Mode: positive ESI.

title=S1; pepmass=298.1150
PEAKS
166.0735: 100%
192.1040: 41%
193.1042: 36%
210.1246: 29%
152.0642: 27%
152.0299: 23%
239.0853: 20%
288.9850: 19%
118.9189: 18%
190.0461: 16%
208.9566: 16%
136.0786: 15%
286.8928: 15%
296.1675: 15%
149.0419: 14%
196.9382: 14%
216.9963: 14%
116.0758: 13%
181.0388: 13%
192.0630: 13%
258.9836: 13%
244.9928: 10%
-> Ion formula probably C11H16N5O5+. Observed at 0.7 min.

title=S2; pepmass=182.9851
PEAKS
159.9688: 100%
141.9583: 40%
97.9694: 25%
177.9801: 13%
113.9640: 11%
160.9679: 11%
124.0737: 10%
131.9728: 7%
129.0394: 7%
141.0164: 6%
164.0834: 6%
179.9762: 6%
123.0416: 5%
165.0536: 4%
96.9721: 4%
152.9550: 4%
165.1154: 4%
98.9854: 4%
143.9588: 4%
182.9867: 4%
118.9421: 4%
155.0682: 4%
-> Likely inorganic or metal-containing ion. Confidence 0.80. Observed at 0.7 min.

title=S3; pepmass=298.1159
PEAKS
166.0721: 100% (C6H8N5O+ (C5H8O4 lost))
192.1034: 16%
123.1212: 10%
139.0621: 8% (C5H7N4O+ (C6H9NO4 lost))
149.0425: 8%
160.0985: 8%
83.0827: 7%
181.9434: 7%
202.9947: 7%
257.0337: 7%
253.1109: 7%
123.0407: 6% (C2H7N2O4+ (C9H9N3O lost))
97.0270: 6%
218.9511: 6%
273.0332: 6%
287.0226: 6%
167.0744: 5%
210.1133: 5%
211.9990: 5%
190.9816: 5%
255.0130: 5%
194.1150: 4%
-> Ion formula probably C11H16N5O5+. Likely class: Purine nucleosides. Confidence 0.87. Observed at 0.8 min.

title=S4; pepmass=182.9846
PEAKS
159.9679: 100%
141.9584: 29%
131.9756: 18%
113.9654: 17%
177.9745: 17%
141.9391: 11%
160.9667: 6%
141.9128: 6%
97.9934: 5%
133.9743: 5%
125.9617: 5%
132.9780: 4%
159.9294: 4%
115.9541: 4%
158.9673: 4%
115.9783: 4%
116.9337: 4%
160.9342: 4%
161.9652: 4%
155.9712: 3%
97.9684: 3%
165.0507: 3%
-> Likely inorganic or metal-containing ion. Confidence 0.80. Observed at 0.8 min.

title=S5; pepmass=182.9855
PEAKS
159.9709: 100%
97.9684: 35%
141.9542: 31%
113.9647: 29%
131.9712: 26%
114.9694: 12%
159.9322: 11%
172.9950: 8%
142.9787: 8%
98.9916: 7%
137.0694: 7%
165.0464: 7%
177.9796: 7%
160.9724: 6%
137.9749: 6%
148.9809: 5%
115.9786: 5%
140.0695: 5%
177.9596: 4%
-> Likely inorganic or metal-containing ion. Confidence 0.80. Observed at 0.9 min.

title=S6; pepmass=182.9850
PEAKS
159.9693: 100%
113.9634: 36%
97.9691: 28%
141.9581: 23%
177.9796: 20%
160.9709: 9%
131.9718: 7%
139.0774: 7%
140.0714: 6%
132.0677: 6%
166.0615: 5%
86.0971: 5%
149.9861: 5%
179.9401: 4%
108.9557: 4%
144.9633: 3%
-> Likely inorganic or metal-containing ion. Confidence 0.80. Observed at 0.9 min.

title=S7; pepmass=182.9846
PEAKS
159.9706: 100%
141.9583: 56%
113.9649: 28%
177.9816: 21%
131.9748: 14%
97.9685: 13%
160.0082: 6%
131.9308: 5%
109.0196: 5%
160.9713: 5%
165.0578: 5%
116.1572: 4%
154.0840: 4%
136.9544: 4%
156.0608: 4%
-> Likely inorganic or metal-containing ion. Confidence 0.80. Observed at 0.9 min.

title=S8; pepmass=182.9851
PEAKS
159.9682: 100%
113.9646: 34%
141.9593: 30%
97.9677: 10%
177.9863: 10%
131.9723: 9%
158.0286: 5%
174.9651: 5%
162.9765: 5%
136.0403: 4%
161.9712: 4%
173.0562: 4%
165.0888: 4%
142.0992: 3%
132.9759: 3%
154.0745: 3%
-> Likely inorganic or metal-containing ion. Confidence 0.80. Observed at 0.9 min.

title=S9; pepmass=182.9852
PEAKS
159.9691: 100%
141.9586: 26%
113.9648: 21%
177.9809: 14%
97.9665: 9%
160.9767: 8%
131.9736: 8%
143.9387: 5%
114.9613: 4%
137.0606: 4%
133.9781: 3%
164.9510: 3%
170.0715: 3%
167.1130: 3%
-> Likely inorganic or metal-containing ion. Confidence 0.80. Observed at 1.0 min.

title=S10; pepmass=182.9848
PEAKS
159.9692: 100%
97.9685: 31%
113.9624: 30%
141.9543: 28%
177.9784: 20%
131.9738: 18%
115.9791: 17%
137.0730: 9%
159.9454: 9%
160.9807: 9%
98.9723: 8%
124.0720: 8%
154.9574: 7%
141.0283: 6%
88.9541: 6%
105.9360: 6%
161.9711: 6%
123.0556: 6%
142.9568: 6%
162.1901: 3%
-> Likely inorganic or metal-containing ion. Confidence 0.80. Observed at 1.0 min.

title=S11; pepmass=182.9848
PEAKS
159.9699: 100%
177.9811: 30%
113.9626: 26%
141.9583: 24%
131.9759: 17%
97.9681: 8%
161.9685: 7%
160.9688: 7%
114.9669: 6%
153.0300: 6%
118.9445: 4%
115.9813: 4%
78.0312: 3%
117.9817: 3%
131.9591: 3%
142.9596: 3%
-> Likely inorganic or metal-containing ion. Confidence 0.80. Observed at 1.1 min.

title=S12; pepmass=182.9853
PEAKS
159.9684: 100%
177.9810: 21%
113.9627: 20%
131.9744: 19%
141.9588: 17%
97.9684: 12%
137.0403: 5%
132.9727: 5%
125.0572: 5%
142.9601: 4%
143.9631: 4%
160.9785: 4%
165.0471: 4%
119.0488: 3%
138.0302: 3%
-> Likely inorganic or metal-containing ion. Confidence 0.80. Observed at 1.2 min.

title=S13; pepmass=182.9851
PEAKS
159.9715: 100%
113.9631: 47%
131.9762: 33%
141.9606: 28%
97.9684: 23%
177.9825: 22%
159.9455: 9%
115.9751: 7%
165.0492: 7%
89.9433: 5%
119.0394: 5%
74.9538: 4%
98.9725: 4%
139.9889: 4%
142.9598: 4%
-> Likely inorganic or metal-containing ion. Confidence 0.80. Observed at 1.3 min.

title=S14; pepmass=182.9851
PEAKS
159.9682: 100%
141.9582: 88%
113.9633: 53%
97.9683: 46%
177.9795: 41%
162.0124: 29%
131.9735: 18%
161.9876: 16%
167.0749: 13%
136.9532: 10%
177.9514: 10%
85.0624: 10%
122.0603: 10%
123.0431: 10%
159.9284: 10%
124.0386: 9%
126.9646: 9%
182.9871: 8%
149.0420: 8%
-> Likely inorganic or metal-containing ion. Confidence 0.80. Observed at 1.3 min.

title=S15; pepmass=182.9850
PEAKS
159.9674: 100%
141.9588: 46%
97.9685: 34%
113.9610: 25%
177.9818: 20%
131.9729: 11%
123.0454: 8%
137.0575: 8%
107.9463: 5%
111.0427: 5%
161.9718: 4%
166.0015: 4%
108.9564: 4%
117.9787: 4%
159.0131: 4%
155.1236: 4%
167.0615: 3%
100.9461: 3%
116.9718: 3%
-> Likely inorganic or metal-containing ion. Confidence 0.80. Observed at 1.3 min.

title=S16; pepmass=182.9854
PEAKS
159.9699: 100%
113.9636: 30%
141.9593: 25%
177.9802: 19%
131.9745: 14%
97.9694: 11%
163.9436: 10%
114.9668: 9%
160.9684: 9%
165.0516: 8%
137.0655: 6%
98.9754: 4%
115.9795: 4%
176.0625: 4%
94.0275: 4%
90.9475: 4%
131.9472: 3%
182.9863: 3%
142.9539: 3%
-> Likely inorganic or metal-containing ion. Confidence 0.80. Observed at 1.3 min.

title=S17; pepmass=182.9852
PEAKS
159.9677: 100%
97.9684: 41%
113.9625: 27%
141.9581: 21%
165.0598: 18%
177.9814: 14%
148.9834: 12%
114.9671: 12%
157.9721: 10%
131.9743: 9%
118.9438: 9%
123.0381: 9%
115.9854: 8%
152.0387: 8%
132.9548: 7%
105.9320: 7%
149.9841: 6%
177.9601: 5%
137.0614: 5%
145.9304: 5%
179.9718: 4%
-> Likely inorganic or metal-containing ion. Confidence 0.80. Observed at 1.4 min.

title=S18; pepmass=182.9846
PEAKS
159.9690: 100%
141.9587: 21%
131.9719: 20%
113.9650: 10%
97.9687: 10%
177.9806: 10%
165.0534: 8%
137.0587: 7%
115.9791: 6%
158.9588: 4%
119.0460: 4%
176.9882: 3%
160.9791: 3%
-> Likely inorganic or metal-containing ion. Confidence 0.80. Observed at 1.4 min.

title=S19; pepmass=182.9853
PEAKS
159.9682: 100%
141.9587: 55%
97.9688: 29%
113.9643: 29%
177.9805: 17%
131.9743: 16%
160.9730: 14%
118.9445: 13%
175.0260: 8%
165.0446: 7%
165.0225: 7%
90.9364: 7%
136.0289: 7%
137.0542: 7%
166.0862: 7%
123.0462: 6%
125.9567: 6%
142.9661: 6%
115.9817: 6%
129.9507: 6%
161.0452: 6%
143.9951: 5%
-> Likely inorganic or metal-containing ion. Confidence 0.80. Observed at 1.4 min.

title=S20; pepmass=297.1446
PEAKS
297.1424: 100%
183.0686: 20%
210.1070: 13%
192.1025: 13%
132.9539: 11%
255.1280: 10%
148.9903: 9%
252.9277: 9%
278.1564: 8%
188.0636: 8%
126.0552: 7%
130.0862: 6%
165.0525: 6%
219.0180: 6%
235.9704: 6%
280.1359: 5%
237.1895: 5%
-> Ion formula probably C14H21N2O5+. The call may need more than this one scan. Observed at 1.4 min.

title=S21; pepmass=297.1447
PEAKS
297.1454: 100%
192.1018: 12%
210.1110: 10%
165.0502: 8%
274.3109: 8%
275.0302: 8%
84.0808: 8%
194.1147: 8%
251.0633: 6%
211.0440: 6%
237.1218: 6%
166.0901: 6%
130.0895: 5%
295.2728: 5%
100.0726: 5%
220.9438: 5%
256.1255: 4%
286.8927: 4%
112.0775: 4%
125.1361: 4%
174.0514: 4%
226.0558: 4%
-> Ion formula probably C14H21N2O5+. Observed at 1.5 min.

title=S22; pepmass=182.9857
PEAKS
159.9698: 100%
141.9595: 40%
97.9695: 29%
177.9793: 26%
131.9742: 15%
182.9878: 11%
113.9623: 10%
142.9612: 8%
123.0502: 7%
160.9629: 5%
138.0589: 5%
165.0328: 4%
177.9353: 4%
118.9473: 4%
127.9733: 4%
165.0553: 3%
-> Likely inorganic or metal-containing ion. Confidence 0.80. Observed at 1.5 min.

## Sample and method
Organism: Mus musculus
Instrument: Bruker impact HD (Q-TOF)
Preparation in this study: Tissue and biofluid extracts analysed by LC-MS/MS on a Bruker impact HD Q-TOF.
Run details: time: embryonic day 17.5; treatment: poly(I:C) (maternal immune stimulation); material: urine
Title: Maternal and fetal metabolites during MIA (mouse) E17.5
